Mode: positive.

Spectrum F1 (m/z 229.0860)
131.050 <0.03> (C9H7O+ loss of C5H6O2)
146.961 <0.01>
147.041 <0.03>
159.045 <0.04> (C10H7O2+ loss of C4H6O)
172.042 <0.01>
173.060 <0.02> (C11H9O2+ loss of C3H4O)
173.098 <0.01>
175.040 <0.15> (C10H7O3+ loss of C4H6)
176.043 <0.01>
183.078 <0.01>
187.039 <0.06> (C11H7O3+ loss of C3H6)
187.077 <0.03>
201.056 <0.02>
211.078 <0.02>
213.051 <0.04>
213.958 <0.01>
214.063 <0.02>
229.086 <1.00> (C14H13O3+ (precursor))
Identity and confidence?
Likely formula C14H12O3 ([M+H]+, ion C14H13O3+). Likely class: Coumarins and derivatives. This scan alone may not settle the call. Retention time: 529 s.
Ranked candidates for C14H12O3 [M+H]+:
  Seselin, CC1(C)C=Cc2c(ccc3ccc(=O)oc23)O1 (0.08)
  angenomalin, C=C(C)C1Cc2c(ccc3ccc(=O)oc23)O1 (0.07)
  not listed (0.85)

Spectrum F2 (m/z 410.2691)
121.028 <0.43> (C7H5O2+)
122.031 <0.03>
161.132 <0.02> (C12H17+)
164.069 <0.04> (C9H10NO2+)
180.066 <0.18> (C9H10NO3+)
181.069 <0.01>
248.129 <0.03> (C14H18NO3+)
342.205 <0.03> (C21H28NO3+ loss of C5H8)
343.209 <0.01>
410.269 <1.00> (C26H36NO3+ (precursor))
Identity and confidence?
Tentative composition C26H36NO3+. Retention time: 530 s.

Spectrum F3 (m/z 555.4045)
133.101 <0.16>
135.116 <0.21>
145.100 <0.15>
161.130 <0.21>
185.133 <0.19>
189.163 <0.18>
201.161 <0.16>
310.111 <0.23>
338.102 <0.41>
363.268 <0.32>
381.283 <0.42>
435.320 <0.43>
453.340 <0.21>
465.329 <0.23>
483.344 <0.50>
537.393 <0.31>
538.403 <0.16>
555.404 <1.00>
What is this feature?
Tentative composition C35H55O5+. This scan alone may not settle the call. Retention time: 530 s.

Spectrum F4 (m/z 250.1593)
168.083 <0.03>
178.075 <0.03>
192.079 <0.02> (C14H10N+ loss of C4H10)
193.096 <0.03>
194.099 <0.04>
205.088 <0.08>
206.098 <0.05> (C15H12N+ loss of C3H8)
207.102 <0.03>
208.117 <0.03>
218.099 <0.07>
219.100 <0.03>
220.112 <0.34> (C16H14N+ loss of C2H6)
221.118 <0.08>
234.128 <0.49> (C17H16N+ loss of CH4)
235.135 <0.36>
236.137 <0.07>
237.099 <0.03>
250.160 <1.00> (C18H20N+ (precursor))
Annotation?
Likely formula C18H19N ([M+H]+, ion C18H20N+). Retention time: 534 s.

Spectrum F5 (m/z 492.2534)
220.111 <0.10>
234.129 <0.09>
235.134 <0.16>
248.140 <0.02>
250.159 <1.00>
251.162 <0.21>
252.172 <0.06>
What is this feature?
Candidate ion formulas, none certain: C33H34NO3+, score 0.47. Retention time: 534 s.

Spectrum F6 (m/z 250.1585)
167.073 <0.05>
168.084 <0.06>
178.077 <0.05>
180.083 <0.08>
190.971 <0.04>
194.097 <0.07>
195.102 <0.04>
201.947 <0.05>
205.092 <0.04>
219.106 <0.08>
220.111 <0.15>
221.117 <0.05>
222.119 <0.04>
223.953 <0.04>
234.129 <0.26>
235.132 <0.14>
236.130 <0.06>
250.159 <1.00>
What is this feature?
Likely formula C18H19N ([M+H]+, ion C18H20N+). Retention time: 536 s.

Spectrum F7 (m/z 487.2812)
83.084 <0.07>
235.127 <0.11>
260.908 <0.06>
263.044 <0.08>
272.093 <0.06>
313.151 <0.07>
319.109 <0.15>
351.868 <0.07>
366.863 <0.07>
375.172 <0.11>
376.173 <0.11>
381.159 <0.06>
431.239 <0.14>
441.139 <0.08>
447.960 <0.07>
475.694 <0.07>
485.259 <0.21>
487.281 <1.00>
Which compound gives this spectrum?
The ion is C23H45NaO7P+. Another ion of the same compound would help confirm this. Retention time: 542 s.

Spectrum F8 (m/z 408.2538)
86.023 <0.02>
93.068 <0.02>
107.083 <0.02>
119.086 <0.02>
121.027 <0.35>
147.066 <0.04>
152.069 <0.02>
173.097 <0.05> (C12H13O+)
180.065 <0.03> (C9H10NO3+)
187.075 <0.59> (C12H11O2+)
188.079 <0.07>
230.117 <0.04> (C14H16NO2+)
242.930 <0.02>
246.112 <0.32> (C14H16NO3+)
247.116 <0.05>
300.286 <0.02>
302.254 <0.02>
408.254 <1.00> (C26H34NO3+ (precursor))
Best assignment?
Tentative composition C26H34NO3+. This scan alone may not settle the call. Retention time: 552 s.

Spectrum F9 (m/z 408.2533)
86.024 <0.01>
104.034 <0.01>
105.069 <0.01>
121.028 <0.16> (C7H5O2+)
122.032 <0.02>
147.073 <0.01>
152.072 <0.02> (C8H10NO2+)
173.095 <0.01> (C12H13O+)
180.066 <0.03> (C9H10NO3+)
187.076 <0.37> (C12H11O2+)
188.079 <0.04>
230.117 <0.01> (C14H16NO2+)
246.068 <0.01>
246.112 <0.13> (C14H16NO3+)
247.114 <0.03>
282.150 <0.01>
302.071 <0.01>
408.253 <1.00> (C26H34NO3+ (precursor))
Identity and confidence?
Tentative composition C26H34NO3+. This scan alone may not settle the call. Retention time: 553 s.

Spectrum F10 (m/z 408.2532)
107.045 <0.01>
121.028 <0.17> (C7H5O2+)
122.031 <0.02>
134.061 <0.01>
147.078 <0.01>
164.070 <0.02> (C9H10NO2+)
173.097 <0.02> (C12H13O+)
187.074 <0.33> (C12H11O2+)
188.079 <0.04>
189.085 <0.01>
204.179 <0.01>
228.099 <0.01>
230.118 <0.02> (C14H16NO2+)
246.113 <0.14> (C14H16NO3+)
247.115 <0.02>
363.267 <0.01>
397.354 <0.01>
408.253 <1.00> (C26H34NO3+ (precursor))
Which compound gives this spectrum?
Tentative composition C26H34NO3+. This scan alone may not settle the call. Retention time: 554 s.

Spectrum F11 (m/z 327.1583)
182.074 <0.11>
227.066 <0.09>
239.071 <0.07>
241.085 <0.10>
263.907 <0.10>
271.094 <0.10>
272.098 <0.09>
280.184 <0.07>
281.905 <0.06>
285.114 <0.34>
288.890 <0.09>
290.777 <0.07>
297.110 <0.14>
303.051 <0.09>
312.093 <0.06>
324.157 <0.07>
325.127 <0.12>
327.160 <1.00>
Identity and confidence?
Tentative composition C20H23O4+. Retention time: 555 s.

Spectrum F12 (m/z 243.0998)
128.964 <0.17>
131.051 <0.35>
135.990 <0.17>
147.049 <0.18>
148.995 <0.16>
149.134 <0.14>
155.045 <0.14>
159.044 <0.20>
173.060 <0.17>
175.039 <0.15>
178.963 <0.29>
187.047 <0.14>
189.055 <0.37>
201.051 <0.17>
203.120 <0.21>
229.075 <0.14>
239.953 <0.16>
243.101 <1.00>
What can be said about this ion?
The ion is C15H15O3+. This scan alone may not settle the call. Retention time: 556 s.

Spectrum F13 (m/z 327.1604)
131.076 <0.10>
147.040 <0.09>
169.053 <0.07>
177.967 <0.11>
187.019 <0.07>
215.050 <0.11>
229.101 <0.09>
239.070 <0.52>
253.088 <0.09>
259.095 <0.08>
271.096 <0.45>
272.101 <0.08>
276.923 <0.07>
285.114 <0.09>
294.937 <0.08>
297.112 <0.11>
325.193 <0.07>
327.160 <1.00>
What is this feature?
Tentative composition C20H23O4+. Retention time: 557 s.

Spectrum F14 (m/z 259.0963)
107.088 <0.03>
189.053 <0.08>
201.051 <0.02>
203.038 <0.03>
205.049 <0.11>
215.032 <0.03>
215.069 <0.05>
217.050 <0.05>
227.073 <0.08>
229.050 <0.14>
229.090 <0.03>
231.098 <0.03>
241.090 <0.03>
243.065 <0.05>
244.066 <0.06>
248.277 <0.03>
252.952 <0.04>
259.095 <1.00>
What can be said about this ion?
Likely formula C15H14O4 ([M+H]+, ion C15H15O4+). Retention time: 558 s.

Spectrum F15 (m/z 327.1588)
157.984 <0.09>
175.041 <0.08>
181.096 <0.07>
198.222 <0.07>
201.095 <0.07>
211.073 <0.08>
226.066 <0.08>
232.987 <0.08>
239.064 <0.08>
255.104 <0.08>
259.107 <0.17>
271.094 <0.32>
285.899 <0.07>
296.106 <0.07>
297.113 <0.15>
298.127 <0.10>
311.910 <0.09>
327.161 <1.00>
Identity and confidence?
Tentative composition C20H23O4+. Retention time: 558 s.

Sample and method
Sample origin: Citrus sinensis
Instrument: maXis 4G
Preparation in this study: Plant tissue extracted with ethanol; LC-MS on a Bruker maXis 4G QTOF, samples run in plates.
Sample: strain: Ruby Red; genotype: rootstock: 897 (Cleo x Flying Dragon Trifoliate); health: Sick; material: Roots; hlb disease rating: 4.5
Dataset: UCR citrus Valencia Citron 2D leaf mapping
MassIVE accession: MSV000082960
